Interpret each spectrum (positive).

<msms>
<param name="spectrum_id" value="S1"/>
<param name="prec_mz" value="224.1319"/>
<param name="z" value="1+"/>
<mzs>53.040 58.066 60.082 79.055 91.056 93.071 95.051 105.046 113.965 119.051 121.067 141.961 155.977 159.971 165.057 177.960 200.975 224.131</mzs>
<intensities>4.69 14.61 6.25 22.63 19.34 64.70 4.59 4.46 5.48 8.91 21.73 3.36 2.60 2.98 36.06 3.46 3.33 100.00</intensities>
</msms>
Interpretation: Losses from the precursor: C3H9N to 165.057. Ranked ion formulas (unconfirmed): C9H22NO3S+ (64% of fragment height). If C9H22NO3S+: main product ions: 165.057 C6H13O3S+, 95.051 C6H7O+, 93.071 C7H9+, 91.056 C7H7+, 79.055 C6H7+, 60.082 C3H10N+, 58.066 C3H8N+, 53.040 C4H5+. It comes off at 243 s.

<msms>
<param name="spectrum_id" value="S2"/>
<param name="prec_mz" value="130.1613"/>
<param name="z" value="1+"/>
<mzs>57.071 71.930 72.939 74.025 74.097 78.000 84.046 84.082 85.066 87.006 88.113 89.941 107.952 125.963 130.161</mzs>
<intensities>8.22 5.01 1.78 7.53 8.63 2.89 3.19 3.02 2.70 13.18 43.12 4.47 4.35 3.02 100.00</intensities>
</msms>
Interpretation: Losses from the precursor: C3H6 to 88.113, C4H8 to 74.097. Low-mass fragments fit 88.113 C5H14N+, 74.097 C4H12N+, 57.071 C4H9+. It comes off at 246 s.

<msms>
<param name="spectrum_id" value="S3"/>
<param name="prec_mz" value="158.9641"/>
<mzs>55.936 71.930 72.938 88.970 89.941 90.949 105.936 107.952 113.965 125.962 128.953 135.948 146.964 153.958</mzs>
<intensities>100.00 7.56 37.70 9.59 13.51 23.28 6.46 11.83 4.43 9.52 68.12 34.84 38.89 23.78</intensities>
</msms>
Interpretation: Reads as inorganic or metal-containing ion. It comes off at 245 s.

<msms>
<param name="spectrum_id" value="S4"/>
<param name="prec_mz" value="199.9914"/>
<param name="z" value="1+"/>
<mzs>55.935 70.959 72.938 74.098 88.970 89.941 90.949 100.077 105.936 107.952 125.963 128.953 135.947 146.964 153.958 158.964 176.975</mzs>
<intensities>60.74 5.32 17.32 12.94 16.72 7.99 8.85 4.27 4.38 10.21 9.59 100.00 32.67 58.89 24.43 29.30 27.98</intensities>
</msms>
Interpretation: Reads as inorganic or metal-containing ion. It comes off at 243 s.

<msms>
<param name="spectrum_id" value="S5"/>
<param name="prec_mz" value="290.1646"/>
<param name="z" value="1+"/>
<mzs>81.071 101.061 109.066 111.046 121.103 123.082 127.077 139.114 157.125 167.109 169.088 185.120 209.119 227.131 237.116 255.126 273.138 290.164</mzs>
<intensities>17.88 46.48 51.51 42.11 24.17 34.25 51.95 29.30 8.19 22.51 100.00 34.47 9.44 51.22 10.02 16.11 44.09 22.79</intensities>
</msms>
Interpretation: Losses from the precursor: NH3 to 273.138, H2O + NH3 to 255.126. Low-mass fragments fit 109.066 C7H9O+, 101.061 C5H9O2+, 81.071 C6H9+. It comes off at 242 s.

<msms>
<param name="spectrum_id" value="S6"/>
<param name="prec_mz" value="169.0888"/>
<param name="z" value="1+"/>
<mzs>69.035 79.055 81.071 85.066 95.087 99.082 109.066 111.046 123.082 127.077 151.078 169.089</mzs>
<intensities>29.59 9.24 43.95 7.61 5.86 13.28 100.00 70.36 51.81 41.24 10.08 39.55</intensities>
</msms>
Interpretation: Losses from the precursor: H2O to 151.078, C2H2O to 127.077, CH2O2 to 123.082, C2H4O2 to 109.066. Low-mass fragments fit 99.082 C6H11O+, 95.087 C7H11+, 85.066 C5H9O+, 81.071 C6H9+, 79.055 C6H7+, 69.035 C4H5O+. It comes off at 245 s.

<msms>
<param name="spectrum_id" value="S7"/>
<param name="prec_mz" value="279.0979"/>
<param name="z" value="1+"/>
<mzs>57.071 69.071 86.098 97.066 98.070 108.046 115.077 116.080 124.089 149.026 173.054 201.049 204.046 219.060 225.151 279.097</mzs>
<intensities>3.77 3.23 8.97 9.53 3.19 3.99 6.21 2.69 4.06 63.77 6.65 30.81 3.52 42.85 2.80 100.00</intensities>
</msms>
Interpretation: Losses from the precursor: C6H6 to 201.049. Low-mass fragments fit 97.066 C6H9O+, 86.098 C5H12N+, 69.071 C5H9+, 57.071 C4H9+. It comes off at 245 s.

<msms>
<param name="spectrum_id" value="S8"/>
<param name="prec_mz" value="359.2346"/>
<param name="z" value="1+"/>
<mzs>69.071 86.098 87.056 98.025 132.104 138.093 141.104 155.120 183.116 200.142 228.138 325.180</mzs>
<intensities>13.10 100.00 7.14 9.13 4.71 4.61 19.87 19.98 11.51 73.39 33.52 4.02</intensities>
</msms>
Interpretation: Ranked ion formulas (unconfirmed): C21H31N2O3+ (68% of fragment height). Top candidate: [M+H]+ of C21H30N2O3. If C21H31N2O3+: main product ions: 228.138 C15H18NO+, 200.142 C14H18N+, 183.116 C14H15+, 87.056 C3H7N2O+, 86.098 C5H12N+, 69.071 C5H9+. It comes off at 244 s.

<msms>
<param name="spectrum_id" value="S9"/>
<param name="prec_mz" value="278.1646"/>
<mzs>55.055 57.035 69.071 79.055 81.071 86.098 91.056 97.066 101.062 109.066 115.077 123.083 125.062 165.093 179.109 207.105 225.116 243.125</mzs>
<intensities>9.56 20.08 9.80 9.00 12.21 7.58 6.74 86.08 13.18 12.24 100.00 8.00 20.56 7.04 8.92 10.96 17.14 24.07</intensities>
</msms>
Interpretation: Low-mass fragments fit 97.066 C6H9O+, 86.098 C5H12N+, 81.071 C6H9+, 79.055 C6H7+, 69.071 C5H9+, 57.035 C3H5O+, 55.055 C4H7+. It comes off at 242 s.

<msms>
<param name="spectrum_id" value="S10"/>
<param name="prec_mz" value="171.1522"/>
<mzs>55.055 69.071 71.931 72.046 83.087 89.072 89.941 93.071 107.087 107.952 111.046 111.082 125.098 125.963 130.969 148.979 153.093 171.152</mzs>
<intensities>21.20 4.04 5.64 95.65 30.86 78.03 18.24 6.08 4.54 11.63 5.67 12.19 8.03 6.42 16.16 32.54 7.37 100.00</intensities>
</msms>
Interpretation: Low-mass fragments fit 89.072 C3H9N2O+, 83.087 C6H11+, 72.046 C3H6NO+, 55.055 C4H7+. It comes off at 245 s.

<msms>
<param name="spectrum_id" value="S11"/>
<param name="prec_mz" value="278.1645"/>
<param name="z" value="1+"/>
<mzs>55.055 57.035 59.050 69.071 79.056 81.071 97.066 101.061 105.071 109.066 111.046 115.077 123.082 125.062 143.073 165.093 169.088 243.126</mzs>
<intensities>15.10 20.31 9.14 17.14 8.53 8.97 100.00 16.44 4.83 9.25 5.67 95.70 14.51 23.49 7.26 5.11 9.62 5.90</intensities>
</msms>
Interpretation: Low-mass fragments fit 101.061 C5H9O2+, 97.066 C6H9O+, 81.071 C6H9+, 79.056 C6H7+, 69.071 C5H9+, 59.050 C3H7O+, 57.035 C3H5O+, 55.055 C4H7+. It comes off at 246 s.

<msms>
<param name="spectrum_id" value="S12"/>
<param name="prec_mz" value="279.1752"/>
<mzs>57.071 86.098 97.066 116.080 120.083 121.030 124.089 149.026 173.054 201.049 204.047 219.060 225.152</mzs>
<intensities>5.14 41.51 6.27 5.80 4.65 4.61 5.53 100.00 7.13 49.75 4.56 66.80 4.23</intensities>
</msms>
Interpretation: Low-mass fragments fit 97.066 C6H9O+, 86.098 C5H12N+, 57.071 C4H9+. It comes off at 244 s.

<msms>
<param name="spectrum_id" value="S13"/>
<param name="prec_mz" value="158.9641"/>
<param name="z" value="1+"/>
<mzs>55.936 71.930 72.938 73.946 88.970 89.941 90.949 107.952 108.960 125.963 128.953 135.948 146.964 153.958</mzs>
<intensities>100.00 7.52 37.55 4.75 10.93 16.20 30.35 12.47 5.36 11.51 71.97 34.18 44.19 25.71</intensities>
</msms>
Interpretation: Reads as inorganic or metal-containing ion. It comes off at 241 s.

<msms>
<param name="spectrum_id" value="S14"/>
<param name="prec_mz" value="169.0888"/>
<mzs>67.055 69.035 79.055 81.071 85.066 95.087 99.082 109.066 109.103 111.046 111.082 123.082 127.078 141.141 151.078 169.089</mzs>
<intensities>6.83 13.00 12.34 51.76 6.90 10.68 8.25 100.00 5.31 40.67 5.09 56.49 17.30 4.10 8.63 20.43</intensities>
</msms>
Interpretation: Losses from the precursor: C2H2O to 127.078, CH2O2 to 123.082, C2H4O2 to 109.066, C2H2O3 to 95.087. Low-mass fragments fit 99.082 C6H11O+, 95.087 C7H11+, 85.066 C5H9O+, 81.071 C6H9+, 79.055 C6H7+, 69.035 C4H5O+, 67.055 C5H7+. It comes off at 242 s.

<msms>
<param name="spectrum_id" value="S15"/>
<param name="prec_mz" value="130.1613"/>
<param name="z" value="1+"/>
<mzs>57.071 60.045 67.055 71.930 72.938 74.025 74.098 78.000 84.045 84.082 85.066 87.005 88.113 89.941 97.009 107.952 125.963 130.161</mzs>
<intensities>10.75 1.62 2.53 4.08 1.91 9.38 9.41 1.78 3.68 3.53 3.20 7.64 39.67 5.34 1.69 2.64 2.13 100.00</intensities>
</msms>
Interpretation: Losses from the precursor: C3H6 to 88.113, C4H8 to 74.098. Low-mass fragments fit 88.113 C5H14N+, 74.098 C4H12N+, 57.071 C4H9+. It comes off at 242 s.

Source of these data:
Organism or sample type: Mus musculus
Acquired on: Q Exactive
Title: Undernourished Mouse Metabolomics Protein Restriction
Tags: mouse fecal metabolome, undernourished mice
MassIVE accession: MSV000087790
